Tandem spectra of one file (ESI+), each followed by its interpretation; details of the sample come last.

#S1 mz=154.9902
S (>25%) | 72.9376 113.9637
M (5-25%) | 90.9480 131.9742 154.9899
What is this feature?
Likely inorganic or metal-containing ion. Confidence 0.80. Observed at 2194 s.

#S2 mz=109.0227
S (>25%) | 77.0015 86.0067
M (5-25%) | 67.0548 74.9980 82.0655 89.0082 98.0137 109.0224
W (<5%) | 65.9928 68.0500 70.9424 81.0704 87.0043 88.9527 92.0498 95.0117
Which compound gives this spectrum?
No annotation. Observed at 2195 s.

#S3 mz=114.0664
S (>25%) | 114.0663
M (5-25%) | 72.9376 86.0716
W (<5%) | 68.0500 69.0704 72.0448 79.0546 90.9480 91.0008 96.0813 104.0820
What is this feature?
Best ion formula, uncertain: C4H8N3O+. Observed at 2195 s.

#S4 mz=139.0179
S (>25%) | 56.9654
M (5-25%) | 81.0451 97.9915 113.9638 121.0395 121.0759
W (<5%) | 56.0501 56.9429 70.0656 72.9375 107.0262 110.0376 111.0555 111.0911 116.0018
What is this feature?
Unknown. Observed at 2195 s.

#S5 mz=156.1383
S (>25%) | 58.0658 [C3H8N+ (C6H10O lost)]
M (5-25%) | 72.9376 73.9381 83.0496 [C5H7O+ (C4H11N lost)] 90.9479 113.9637 114.0663 114.9653 156.1380 [precursor]
W (<5%) | 55.0549 83.0732 91.9484 110.0966 115.9641 128.1070 131.9740 132.9761
What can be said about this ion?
Likely Triacetonamine, CC1(C)CC(=O)CC(C)(C)N1 (C9H17NO, [M+H]+). Likely class: Piperidines. Confidence 0.88. Observed at 2195 s.
Structure candidates for C9H17NO [M+H]+, most likely first: Triacetonamine, CC1(C)CC(=O)CC(C)(C)N1 (0.88); none of these (0.12)

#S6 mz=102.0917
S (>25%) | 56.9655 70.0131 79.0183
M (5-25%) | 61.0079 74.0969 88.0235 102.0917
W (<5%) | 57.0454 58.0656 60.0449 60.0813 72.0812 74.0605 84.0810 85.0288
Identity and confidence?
By mass alone: 74.0969 C4H12N+. Observed at 2195 s.

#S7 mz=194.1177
S (>25%) | 135.0439 [C8H7O2+ (C3H9N lost)] 194.1172 [precursor]
M (5-25%) | 58.0658 [C3H8N+ (C8H8O2 lost)] 107.0492 [C7H7O+ (C4H9NO lost)]
W (<5%) | 176.0697
Identity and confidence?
Tentatively (4-carboxyphenyl)methyl-trimethylazanium, C[N+](C)(C)Cc1ccc(C(=O)O)cc1 (C11H16NO2, [M]+). Confidence 0.58. Observed at 2196 s.
Structure candidates for C11H16NO2 [M]+, most likely first: (4-carboxyphenyl)methyl-trimethylazanium, C[N+](C)(C)Cc1ccc(C(=O)O)cc1 (0.58); (3-carboxyphenyl)methyl-trimethylazanium, C[N+](C)(C)Cc1cccc(C(=O)O)c1 (0.06); none of these (0.36)

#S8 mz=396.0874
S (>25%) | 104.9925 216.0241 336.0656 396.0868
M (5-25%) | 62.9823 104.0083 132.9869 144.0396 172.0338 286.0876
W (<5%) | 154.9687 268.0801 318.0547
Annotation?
Losses from the precursor: C2H4O2 to 336.0656, C6H12O6 to 216.0241. Observed at 2196 s.

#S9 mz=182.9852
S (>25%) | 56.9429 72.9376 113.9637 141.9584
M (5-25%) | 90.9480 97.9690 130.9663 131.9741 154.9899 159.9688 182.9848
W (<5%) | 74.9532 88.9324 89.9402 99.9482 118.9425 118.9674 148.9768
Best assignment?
Likely inorganic or metal-containing ion. Confidence 0.80. Observed at 2196 s.

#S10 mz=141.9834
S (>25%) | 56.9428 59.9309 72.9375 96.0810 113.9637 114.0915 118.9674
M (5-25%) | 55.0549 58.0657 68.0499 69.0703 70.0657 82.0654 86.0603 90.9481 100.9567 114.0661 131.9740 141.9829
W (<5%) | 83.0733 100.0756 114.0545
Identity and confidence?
Not annotated. Observed at 2198 s.

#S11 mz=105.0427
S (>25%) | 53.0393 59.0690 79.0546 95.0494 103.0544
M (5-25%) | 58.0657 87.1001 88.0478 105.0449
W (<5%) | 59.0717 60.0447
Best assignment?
Unassigned. Observed at 2198 s.

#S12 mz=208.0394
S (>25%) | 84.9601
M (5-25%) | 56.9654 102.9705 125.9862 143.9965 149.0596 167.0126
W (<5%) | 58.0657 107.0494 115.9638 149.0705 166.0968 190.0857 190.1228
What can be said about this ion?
Likely inorganic or metal-containing ion. Confidence 0.80. Observed at 2199 s.

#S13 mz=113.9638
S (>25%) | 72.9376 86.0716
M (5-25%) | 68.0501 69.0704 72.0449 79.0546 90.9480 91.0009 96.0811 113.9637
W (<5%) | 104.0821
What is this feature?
Likely iron adduct ion: FeC2H4NO+. Confidence 0.97. Observed at 2199 s.

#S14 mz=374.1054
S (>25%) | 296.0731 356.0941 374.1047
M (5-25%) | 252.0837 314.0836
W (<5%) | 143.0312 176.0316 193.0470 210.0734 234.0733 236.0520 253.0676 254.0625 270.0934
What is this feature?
Likely formula C13H21NO10 ([M+Na]+, ion C13H21NNaO10+). Observed at 2200 s.

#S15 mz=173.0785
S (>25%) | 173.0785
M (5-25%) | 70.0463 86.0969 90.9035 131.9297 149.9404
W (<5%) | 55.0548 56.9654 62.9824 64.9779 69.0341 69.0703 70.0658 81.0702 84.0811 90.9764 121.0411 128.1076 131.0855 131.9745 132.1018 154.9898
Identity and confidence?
No confident match or formula. Observed at 2200 s.

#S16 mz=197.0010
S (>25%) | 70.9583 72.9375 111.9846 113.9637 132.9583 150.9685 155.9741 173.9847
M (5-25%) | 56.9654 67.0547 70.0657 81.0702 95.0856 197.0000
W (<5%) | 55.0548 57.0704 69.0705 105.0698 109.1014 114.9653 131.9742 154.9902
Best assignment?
Likely inorganic or metal-containing ion. Confidence 0.80. Observed at 2201 s.

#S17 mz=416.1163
S (>25%) | 338.0831 356.0936 398.1052 [C15H21NNaO10+ (H2O lost)] 416.1150 [precursor]
M (5-25%) | 249.9991 294.0948 [C12H17NNaO6+ (C3H6O5 lost)]
W (<5%) | 69.9600 73.0290 [C3H5O2+] 103.0391 [C4H7O3+] 154.0715 [C4H12NO5+] 201.8420 232.2599 295.8616 381.2063
Best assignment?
Likely formula C15H23NO11 ([M+Na]+, ion C15H23NNaO11+). Confidence 0.74. Observed at 2202 s.
Structure candidates for C15H23NO11 [M+Na]+, most likely first: CC(=O)NC1C(O)CC(O)(C(=O)O)OC1C(OC(C)=O)C(O)COC(C)=O (0.13); CC(=O)NC1C(O)CC(O)(C(=O)O)OC1C(O)C(COC(C)=O)OC(C)=O (0.08); CC(=O)NC(C(O)CC(=O)C(=O)O)C(O)C(OC(C)=O)C(O)COC(C)=O (0.04); CC(=O)NC1C(OC(C)=O)CC(O)(C(=O)O)OC1C(O)C(O)COC(C)=O (in silico) (0.03); none of these (0.72)

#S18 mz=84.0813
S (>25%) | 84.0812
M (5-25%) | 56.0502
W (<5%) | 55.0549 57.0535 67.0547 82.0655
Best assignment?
Losses from the precursor: C2H4 to 56.0502. By mass alone: 67.0547 C5H7+. Observed at 2202 s.

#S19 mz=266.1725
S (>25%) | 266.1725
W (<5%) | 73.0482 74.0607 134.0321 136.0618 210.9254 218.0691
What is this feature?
Ion formula C13H25NNaO3+; adduct and structure open. Another ion of the same compound would help confirm this. Observed at 2203 s.

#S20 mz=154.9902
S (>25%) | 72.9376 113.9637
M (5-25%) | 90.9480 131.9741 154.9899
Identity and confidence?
Likely inorganic or metal-containing ion. Confidence 0.80. Observed at 2204 s.

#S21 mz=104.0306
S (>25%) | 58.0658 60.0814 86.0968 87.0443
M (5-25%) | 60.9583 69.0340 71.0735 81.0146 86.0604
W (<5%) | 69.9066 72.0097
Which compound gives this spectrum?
Unknown. Observed at 2205 s.

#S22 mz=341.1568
S (>25%) | 341.1559 [precursor]
M (5-25%) | 213.0726 [C8H14NaO5+ (C7H12O2 lost)] 237.1088 299.1098 [C12H20NaO7+ (C3H6 lost)]
W (<5%) | 57.0706 [C4H9+] 71.0858 [C5H11+] 95.0860 [C7H11+] 195.0618
Identity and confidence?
Likely formula C15H26O7 ([M+Na]+, ion C15H26NaO7+). Confidence 0.97. Observed at 2205 s.
Structure candidates for C15H26O7 [M+Na]+, most likely first: CC(O)CC(=O)OC(C)CC(=O)OC(C)CC(=O)OC(C)C (in silico) (0.08); tripropyl 2-hydroxypropane-1,2,3-tricarboxylate, CCCOC(=O)CC(O)(CC(=O)OCCC)C(=O)OCCC (0.03); none of these (0.89)

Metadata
Acquired on: Q Exactive Plus
Run type: blank
Method: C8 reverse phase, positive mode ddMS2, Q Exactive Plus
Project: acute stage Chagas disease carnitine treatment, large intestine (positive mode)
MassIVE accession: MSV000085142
